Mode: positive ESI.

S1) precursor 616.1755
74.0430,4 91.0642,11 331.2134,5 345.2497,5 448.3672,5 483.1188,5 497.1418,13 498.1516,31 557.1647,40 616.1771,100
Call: Candidate ion formulas, none certain: C24H36NNaO14P+ (score 0.12, explains 74%). RT 7.4 min.

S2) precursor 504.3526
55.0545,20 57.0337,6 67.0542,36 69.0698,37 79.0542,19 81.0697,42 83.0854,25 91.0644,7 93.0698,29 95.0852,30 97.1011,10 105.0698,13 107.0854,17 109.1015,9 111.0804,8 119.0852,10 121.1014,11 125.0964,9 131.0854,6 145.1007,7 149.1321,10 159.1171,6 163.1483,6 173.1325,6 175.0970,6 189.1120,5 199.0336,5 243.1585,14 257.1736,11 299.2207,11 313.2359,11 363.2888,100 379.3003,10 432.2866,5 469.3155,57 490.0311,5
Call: Tentative composition C26H50NO8+. RT 7.4 min.
Annotated peaks: 55.0545 = C4H7+; 57.0337 = C3H5O+; 67.0542 = C5H7+; 69.0698 = C5H9+; 79.0542 = C6H7+; 81.0697 = C6H9+; 83.0854 = C6H11+; 93.0698 = C7H9+; 95.0852 = C7H11+; 97.1011 = C7H13+; 105.0698 = C8H9+; 107.0854 = C8H11+; 109.1015 = C8H13+; 111.0804 = C7H11O+; 119.0852 = C9H11+; 121.1014 = C9H13+; 125.0964 = C8H13O+; 131.0854 = C10H11+; 145.1007 = C11H13+; 149.1321 = C11H17+; 159.1171 = C12H15+; 163.1483 = C12H19+; 173.1325 = C13H17+; 175.0970 = C8H15O4+; 189.1120 = C9H17O4+; 243.1585 = C13H23O4+; 257.1736 = C14H25O4+; 299.2207 = C17H31O4+; 313.2359 = C18H33O4+; 363.2888 = C23H39O3+; 469.3155 = C26H45O7+

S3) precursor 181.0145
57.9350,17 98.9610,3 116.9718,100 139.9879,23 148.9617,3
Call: Reads as inorganic or metal-containing ion. RT 7.4 min.

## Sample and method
Sample origin: Mus musculus
MS platform: Q Exactive
Study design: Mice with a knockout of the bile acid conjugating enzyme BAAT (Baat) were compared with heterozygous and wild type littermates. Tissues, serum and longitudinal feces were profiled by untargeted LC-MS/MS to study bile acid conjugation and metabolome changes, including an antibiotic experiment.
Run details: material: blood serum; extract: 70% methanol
Study: BAAT knockout mouse metabolome
